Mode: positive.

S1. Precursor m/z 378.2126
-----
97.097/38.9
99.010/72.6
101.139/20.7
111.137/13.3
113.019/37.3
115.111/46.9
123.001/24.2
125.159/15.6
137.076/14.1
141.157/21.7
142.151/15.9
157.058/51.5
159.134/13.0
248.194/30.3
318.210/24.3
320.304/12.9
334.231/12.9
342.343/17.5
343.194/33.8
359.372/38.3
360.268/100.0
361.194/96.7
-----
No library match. No formula scored well. Elutes at 586 s.

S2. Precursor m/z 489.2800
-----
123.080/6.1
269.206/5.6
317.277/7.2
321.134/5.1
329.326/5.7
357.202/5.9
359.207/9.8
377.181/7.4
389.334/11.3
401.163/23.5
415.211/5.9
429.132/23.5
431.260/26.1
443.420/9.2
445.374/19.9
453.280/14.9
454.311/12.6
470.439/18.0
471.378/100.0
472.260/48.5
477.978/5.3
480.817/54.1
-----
Tentative composition C26H42NaO7+. A better scan would help confirm this. Elutes at 594 s.

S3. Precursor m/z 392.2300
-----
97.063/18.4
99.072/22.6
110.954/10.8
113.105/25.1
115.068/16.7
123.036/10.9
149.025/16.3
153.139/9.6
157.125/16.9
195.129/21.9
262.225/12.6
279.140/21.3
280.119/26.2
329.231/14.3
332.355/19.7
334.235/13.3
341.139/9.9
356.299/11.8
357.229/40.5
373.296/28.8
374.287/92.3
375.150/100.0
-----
Tentative composition C18H34NO8+. A better scan would help confirm this. Elutes at 570 s.

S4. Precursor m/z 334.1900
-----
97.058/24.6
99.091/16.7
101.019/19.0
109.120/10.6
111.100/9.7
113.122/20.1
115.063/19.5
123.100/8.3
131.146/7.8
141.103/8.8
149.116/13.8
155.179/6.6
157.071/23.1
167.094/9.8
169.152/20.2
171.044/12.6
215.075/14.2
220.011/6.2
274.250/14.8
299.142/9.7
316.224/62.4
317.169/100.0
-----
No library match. No formula scored well. Low-mass fragments fit 155.179 C11H23+, 141.103 C7H13N2O+, 99.091 C5H11N2+. Elutes at 561 s.

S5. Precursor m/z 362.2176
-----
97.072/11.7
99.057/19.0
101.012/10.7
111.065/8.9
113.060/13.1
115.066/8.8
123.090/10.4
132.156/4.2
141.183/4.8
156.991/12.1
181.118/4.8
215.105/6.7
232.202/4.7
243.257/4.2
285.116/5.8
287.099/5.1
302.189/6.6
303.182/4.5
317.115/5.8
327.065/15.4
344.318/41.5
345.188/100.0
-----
The ion is C17H32NO7+. A better scan would help confirm this. Elutes at 609 s.

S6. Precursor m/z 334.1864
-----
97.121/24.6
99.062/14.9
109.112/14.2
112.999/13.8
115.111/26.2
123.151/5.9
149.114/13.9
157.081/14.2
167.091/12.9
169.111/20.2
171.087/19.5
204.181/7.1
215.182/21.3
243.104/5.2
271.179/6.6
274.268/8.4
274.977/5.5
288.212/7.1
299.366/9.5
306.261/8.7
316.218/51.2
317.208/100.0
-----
Tentative composition C15H28NO7+. A better scan would help confirm this. Elutes at 618 s.

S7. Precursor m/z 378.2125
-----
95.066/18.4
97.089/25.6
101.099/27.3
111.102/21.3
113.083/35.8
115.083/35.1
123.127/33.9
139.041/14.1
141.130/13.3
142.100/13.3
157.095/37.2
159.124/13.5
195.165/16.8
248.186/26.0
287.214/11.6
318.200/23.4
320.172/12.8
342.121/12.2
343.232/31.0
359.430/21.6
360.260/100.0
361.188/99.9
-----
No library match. No formula scored well. Neutral losses: NH3 to 361.188. Low-mass fragments fit 159.124 C6H15N4O+. Elutes at 626 s.

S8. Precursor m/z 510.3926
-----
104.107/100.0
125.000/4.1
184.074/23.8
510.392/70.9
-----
Probably LPC O-18:0, C26H56NO6P, as [M+H]+. Elutes at 603 s.
Assigned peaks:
- 104.107: C5H14NO+
- 125.000: C2H6O4P+
- 184.074: C5H15NO4P+
- 510.392: C26H57NO6P+ (precursor)

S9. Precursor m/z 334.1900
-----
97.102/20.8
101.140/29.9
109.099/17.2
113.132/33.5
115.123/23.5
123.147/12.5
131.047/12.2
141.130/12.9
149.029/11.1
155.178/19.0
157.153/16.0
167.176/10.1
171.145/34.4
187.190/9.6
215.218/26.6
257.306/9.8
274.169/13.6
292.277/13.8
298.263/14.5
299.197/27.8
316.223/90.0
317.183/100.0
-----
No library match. No formula scored well. Neutral losses: C2H4O2 to 274.169. Low-mass fragments fit 115.123 C6H15N2+, 113.132 C8H17+. Elutes at 608 s.

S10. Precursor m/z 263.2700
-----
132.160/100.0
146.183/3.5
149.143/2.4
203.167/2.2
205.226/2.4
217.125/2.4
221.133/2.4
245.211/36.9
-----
Tentative composition C14H35N2O2+. A better scan would help confirm this. Much of the strong signal is not assigned to this ion. Elutes at 595 s.

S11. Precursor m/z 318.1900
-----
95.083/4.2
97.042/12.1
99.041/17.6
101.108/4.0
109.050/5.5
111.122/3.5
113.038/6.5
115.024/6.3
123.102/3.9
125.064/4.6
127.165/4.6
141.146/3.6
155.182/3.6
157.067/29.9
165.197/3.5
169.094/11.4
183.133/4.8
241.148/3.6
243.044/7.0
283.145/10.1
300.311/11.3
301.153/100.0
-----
The ion is C15H28NO6+. A better scan would help confirm this. Elutes at 590 s.

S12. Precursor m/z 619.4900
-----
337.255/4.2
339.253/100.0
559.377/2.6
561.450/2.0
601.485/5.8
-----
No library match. Candidate ion formulas, none certain: C38H67O6+ (74% of fragment height). Elutes at 591 s.

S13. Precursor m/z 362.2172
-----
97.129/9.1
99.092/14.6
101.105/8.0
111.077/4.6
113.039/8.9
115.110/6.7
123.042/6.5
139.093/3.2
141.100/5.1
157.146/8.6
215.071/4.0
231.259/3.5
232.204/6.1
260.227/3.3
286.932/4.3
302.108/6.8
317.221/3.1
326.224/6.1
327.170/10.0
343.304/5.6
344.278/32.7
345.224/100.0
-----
The ion is C17H32NO7+. A better scan would help confirm this. Elutes at 577 s.

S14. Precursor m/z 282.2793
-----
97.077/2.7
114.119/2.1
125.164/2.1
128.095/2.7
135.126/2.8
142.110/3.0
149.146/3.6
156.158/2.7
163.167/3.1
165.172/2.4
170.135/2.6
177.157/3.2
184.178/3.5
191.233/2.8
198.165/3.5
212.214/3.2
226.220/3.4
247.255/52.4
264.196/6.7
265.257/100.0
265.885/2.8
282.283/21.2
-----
Tentative composition C18H36NO+. Elutes at 586 s.

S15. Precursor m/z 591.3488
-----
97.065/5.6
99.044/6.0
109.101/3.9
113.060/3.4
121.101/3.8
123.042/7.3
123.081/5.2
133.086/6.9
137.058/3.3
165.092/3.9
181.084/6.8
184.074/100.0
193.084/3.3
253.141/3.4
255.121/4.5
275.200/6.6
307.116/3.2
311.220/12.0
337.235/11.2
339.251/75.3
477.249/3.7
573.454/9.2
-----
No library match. Candidate ion formulas, none certain: C31H52NaO9+ (95% of fragment height). Low-mass fragments fit 133.086 C6H13O3+, 123.081 C8H11O+. Elutes at 570 s.

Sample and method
Instrument: LTQ Velos ETD
Sample: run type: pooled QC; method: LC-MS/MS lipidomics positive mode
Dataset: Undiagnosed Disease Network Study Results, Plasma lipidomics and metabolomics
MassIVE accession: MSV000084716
